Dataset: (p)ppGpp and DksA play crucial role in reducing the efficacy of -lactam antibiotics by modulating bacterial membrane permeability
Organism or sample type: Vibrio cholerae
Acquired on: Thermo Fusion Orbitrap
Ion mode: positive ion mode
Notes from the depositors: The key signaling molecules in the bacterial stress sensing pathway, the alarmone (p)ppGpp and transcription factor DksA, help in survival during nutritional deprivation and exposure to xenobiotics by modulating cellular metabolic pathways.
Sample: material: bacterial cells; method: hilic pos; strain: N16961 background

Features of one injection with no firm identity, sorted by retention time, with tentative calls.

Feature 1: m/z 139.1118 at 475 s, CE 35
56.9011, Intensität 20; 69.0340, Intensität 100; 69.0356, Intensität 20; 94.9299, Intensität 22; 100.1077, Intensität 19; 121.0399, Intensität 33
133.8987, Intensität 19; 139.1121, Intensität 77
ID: Composition C9H15O+; not identified further. This scan alone may not settle the call. The spectrum may be mixed.

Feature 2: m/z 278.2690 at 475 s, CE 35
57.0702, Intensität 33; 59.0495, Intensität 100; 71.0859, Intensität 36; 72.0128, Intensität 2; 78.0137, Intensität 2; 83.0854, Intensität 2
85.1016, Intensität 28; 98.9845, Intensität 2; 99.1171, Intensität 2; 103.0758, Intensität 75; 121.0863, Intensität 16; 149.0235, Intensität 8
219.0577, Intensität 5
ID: [M+NH4]+ of C15H32O3; a weak lead is 1-[2-(2-methoxyethoxy)ethoxy]decane, CCCCCCCCCCOCCOCCOC or something close to it. Class: Organooxygen compounds.
Chance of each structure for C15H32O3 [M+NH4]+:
- 1-[2-(2-methoxyethoxy)ethoxy]decane, CCCCCCCCCCOCCOCCOC, p=0.52
- 2-(1-decoxypropan-2-yloxy)ethanol, CCCCCCCCCCOCC(C)OCCO, p=0.04
- something else, p=0.44

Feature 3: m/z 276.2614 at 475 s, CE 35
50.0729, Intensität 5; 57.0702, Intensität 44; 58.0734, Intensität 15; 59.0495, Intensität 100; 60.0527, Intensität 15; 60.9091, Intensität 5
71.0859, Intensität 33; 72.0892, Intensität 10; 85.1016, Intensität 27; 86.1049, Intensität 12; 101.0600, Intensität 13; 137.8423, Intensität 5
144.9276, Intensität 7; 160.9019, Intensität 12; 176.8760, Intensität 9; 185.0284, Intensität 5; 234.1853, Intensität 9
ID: Ion C16H35O3+, likely [M+H]+ of C16H34O3; structure open. What was isolated is the M+1 isotope of that ion.
